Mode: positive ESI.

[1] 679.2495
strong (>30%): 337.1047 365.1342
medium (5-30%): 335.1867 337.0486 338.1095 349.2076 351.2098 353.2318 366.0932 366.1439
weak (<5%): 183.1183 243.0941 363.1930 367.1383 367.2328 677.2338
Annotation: Tentative formulas, best first: C33H44O13P+ (score 0.10, explains 100%). RT = 265 s

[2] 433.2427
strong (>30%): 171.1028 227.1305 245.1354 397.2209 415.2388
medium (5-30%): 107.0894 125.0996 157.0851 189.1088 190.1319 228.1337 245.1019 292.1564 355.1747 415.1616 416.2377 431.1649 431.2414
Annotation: Neutral losses: 2 H2O to 397.2209. RT = 259 s

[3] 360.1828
strong (>30%): 105.0344 [C7H5O+] 149.0613 [C9H9O2+] 163.0771 [C10H11O2+]
medium (5-30%): 108.0824 [C7H10N+] 139.0528 [C11H7+] 150.0684 164.0758 166.1042 167.0399 177.1082 193.0343 193.0869 [C11H13O3+] 209.1115 211.0999 243.2125 247.0792 325.2034 343.1483
Annotation: Likely formula C20H25NO5 ([M+H]+, ion C20H26NO5+). A better scan would help confirm this. RT = 270 s

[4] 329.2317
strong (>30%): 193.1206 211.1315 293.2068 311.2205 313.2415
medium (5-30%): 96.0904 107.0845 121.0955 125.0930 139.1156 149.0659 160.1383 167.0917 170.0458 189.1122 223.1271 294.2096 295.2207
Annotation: Best ion formula, uncertain: C18H33O5+. Some main peaks are unassigned, so the spectrum may be mixed. RT = 266 s

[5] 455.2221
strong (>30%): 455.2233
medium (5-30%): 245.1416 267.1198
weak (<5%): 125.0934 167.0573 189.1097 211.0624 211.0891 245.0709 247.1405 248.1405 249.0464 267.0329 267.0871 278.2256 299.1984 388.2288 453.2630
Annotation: The ion is C21H36NaO9+. Another ion of the same compound would help confirm this. RT = 258 s

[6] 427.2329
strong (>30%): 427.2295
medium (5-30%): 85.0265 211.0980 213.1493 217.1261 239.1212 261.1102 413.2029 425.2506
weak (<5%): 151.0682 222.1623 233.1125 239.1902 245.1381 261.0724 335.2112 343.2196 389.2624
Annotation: Best ion formula, uncertain: C20H36NaO8+. Another ion of the same compound would help confirm this. RT = 248 s

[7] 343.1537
strong (>30%): 163.0772 [C10H11O2+]
medium (5-30%): 105.0347 [C7H5O+] 164.0771
weak (<5%): 123.0458 131.0829 163.0271 170.0505 199.0964 [C10H15O4+] 223.1464 233.1558 265.1870 267.1241 [C14H19O5+ (C6H4 lost)] 279.2011 305.1722 307.1942 313.1951 338.0727 341.1466
Annotation: [M+H]+ of C20H22O5; best candidate, uncertain: Di(propylene glycol) dibenzoate, CC(COCC(C)OC(=O)c1ccccc1)OC(=O)c1ccccc1. Likely class: Benzene and substituted derivatives. RT = 270 s.
Candidates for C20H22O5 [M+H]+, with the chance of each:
  Di(propylene glycol) dibenzoate, CC(COCC(C)OC(=O)c1ccccc1)OC(=O)c1ccccc1: 0.56
  2-(2-benzoyloxypropoxy)propyl benzoate, CC(COC(=O)c1ccccc1)OCC(C)OC(=O)c1ccccc1: 0.11
  3-(3-benzoyloxypropoxy)propyl benzoate, O=C(OCCCOCCCOC(=O)c1ccccc1)c1ccccc1: 0.10
  2-(1-benzoyloxypropan-2-yloxy)propyl benzoate, CC(COC(=O)c1ccccc1)OC(C)COC(=O)c1ccccc1: 0.09
  none of these: 0.14

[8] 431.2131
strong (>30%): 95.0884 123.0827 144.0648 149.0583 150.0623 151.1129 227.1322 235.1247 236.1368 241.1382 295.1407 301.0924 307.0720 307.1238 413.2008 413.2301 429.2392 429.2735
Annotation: Tentative formulas, best first: C18H31N4O8+ (score 0.14, explains 72%). Neutral losses: H2O to 413.2008. RT = 256 s

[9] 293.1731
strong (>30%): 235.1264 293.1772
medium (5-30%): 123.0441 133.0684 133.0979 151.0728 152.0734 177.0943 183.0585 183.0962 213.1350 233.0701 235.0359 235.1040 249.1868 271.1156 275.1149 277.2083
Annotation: Best ion formula, uncertain: C17H25O4+. A better scan would help confirm this. RT = 260 s

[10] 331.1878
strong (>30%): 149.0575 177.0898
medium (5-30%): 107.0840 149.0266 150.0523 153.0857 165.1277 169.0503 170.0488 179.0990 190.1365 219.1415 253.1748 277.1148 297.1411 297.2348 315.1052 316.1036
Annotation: Best ion formula, uncertain: C20H27O4+. A better scan would help confirm this. Some main peaks are unassigned, so the spectrum may be mixed. RT = 259 s

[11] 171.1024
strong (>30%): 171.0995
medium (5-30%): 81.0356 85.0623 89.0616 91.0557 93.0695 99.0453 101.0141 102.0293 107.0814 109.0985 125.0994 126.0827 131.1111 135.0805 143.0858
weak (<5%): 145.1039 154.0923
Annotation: Neutral losses: CH3NO to 126.0827. RT = 243 s

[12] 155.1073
strong (>30%): 109.1007 155.1095
medium (5-30%): 83.0521 95.0466 98.0614 110.1023 137.0961
weak (<5%): 109.0677 137.0732
Annotation: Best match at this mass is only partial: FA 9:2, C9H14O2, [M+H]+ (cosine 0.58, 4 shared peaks). Tentative formulas, best first: C9H15O2+ (score 0.77, explains 48%). If right, neutral C9H14O2, [M+H]+. Under C9H15O2+: fragment formulas: 137.0961 C9H13O+, 109.1007 C8H13+. Neutral losses: H2O to 137.0961. RT = 260 s

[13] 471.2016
strong (>30%): 261.1079 [C13H18NaO4+]
medium (5-30%): 233.0764 [C11H14NaO4+] 234.0659 262.1068
weak (<5%): 111.0815 177.1310 202.0476 208.1207 209.1216 213.0332 258.1006 261.0371 272.1196 282.0630 309.1863 347.1747 401.2184 453.2195
Annotation: Likely formula C24H32O8 ([M+Na]+, ion C24H32NaO8+). A better scan would help confirm this. RT = 246 s

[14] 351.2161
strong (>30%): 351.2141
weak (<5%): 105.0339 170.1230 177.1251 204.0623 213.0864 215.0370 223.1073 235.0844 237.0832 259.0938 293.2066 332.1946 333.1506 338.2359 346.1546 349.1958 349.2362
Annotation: Best ion formula, uncertain: C20H31O5+. A better scan would help confirm this. RT = 264 s

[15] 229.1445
strong (>30%): 211.1334 [C12H19O3+ (H2O lost)]
medium (5-30%): 95.0860 [C7H11+] 105.0174 [C3H5O4+] 123.1142 155.0718 [C8H11O3+ (C4H10O lost)] 157.1004 [C12H13+ (H8O4 lost)] 163.0719 193.1239 [C12H17O2+ (2 H2O lost)] 193.1654 194.1304 211.0730 211.0936 212.0892 212.1375
weak (<5%): 193.0969 210.0038 215.0340 225.0405
Annotation: Likely formula C12H20O4 ([M+H]+, ion C12H21O4+). A better scan would help confirm this. RT = 267 s

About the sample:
Sample origin: Homo sapiens
Instrument: maXis
Method: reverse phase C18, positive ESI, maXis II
Treatment: decomposition of donor body outdoors
Extract: 80% methanol
Material: skin swab
Clinical group: deceased
Project: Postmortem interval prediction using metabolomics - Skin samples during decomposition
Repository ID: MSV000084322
